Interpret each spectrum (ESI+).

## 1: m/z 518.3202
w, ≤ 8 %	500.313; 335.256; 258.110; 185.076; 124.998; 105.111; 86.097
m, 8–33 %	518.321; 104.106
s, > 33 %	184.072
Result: Likely formula C26H48NO7P ([M+H]+, ion C26H49NO7P+). Class: Glycerophospholipids. Retention time: 6.5 min.
Peak formulas, by exact mass: 104.106: C5H14NO+; 184.072: C5H15NO4P+; 335.256: C21H35O3+; 500.313: C26H47NO6P+ (H2O lost); 518.321: C26H49NO7P+ (precursor)

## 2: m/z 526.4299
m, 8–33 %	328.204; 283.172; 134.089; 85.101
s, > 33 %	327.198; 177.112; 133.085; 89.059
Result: The ion is C27H60NO8+. A better scan would help confirm this. Retention time: 8.1 min.

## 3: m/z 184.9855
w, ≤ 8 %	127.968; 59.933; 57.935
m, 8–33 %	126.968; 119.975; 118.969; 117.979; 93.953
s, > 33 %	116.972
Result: Likely inorganic or metal-containing ion. Retention time: 10.9 min.

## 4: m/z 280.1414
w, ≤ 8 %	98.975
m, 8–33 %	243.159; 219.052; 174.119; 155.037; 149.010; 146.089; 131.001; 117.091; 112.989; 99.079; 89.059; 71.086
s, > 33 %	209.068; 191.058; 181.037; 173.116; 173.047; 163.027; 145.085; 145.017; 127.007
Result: Fragments with one fitting formula: 117.091 C6H13O2+, 89.059 C4H9O2+, 71.086 C5H11+. Retention time: 6.0 min.

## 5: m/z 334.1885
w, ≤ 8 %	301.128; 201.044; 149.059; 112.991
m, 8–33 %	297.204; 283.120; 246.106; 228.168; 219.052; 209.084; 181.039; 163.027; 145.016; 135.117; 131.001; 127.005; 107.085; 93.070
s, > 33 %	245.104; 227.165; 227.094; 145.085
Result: Fragments with one fitting formula: 135.117 C10H15+, 107.085 C8H11+, 93.070 C7H9+. Retention time: 7.2 min.

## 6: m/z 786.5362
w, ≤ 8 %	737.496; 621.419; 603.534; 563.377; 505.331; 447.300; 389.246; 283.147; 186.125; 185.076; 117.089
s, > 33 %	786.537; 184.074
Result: Ion formula probably C44H78NNaO7P+. This ion alone may not settle the call. Retention time: 10.1 min.
Peak formulas, by exact mass: 186.125: C11H17NNa+; 786.537: C44H78NNaO7P+ (precursor)

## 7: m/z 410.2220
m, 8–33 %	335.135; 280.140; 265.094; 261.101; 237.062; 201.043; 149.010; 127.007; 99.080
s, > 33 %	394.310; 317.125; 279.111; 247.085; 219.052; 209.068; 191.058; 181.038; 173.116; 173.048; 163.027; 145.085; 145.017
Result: Fragments with one fitting formula: 99.080 C6H11O+. Retention time: 6.0 min.

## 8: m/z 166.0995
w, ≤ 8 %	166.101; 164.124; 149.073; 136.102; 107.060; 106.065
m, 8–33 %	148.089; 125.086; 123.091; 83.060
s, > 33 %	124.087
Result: Neutral losses: H2O to 148.089. Retention time: 13.1 min.

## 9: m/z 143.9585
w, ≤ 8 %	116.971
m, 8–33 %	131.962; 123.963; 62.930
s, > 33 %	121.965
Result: Likely inorganic or metal-containing ion. Retention time: 11.9 min.

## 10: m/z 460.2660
w, ≤ 8 %	415.211; 136.084; 133.061; 129.055
m, 8–33 %	120.090; 107.084
s, > 33 %	135.081; 119.085
Result: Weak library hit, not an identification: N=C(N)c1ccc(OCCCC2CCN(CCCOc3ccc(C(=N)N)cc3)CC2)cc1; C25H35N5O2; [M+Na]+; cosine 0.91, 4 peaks. Fragments with one fitting formula: 135.081 C9H11O+, 119.085 C9H11+, 107.084 C8H11+. Retention time: 6.3 min.

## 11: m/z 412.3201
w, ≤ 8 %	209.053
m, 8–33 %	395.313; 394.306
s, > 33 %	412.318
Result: Ion formula probably C27H42NO2+. Retention time: 5.9 min.

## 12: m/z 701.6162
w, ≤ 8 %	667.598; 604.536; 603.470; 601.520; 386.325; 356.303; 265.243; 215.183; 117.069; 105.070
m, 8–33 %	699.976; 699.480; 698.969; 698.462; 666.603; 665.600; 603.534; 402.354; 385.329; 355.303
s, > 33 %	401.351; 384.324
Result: Ion formula probably C44H81N2O4+. Class: Fatty Acyls. Retention time: 9.6 min.
Structure candidates for C44H80N2O4 [M+H]+, most likely first: 0.28 CCCCCCC(O)CCCCCCCCCCC(=O)NCc1cccc(CNC(=O)CCCCCCCCCCC(O)CCCCCC)c1; 0.17 CCCCCCC(O)CCCCCCCCCCC(=O)NCc1ccc(CNC(=O)CCCCCCCCCCC(O)CCCCCC)cc1; 0.03 CCCCCCCC(O)CCCCCCCCCC(=O)NCc1cccc(CNC(=O)CCCCCCCCCC(O)CCCCCCC)c1; 0.52 none of these
Peak formulas, by exact mass: 105.070: C8H9+; 384.324: C26H42NO+; 386.325: C22H44NO4+; 401.351: C26H45N2O+; 603.534: C39H71O4+ (C5H10N2 lost); 665.600: C44H77N2O2+ (2 H2O lost); 666.603: C44H78N2O2+•

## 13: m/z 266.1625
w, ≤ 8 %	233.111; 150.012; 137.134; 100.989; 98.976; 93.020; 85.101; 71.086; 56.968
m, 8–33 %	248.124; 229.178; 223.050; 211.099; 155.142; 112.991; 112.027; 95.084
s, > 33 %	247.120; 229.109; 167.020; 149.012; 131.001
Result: Probably not a sample metabolite as such: calcium adduct ion, CaC10H28NO4+. Retention time: 6.2 min.

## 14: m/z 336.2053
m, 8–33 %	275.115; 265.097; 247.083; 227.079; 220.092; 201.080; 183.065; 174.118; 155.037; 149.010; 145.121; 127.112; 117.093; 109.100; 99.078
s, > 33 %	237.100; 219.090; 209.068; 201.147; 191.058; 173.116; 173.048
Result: Fragments with one fitting formula: 127.112 C8H15O+. Retention time: 7.6 min.

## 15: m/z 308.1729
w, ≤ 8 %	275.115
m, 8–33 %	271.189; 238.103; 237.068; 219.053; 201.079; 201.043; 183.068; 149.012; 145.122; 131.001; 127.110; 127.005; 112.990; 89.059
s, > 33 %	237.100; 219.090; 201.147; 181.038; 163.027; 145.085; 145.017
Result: Fragments with one fitting formula: 89.059 C4H9O2+. Retention time: 6.8 min.

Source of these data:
Source given for the study: food metagenome
Instrument: maXis
Preparation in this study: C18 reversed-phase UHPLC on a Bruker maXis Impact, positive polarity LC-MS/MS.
Sample: setting: food; method: maXis Impact C18 RP-UHPLC positive mode; material: cheese, brie
Project: GFOP CMI workshop test data
Tags: CMI workshop
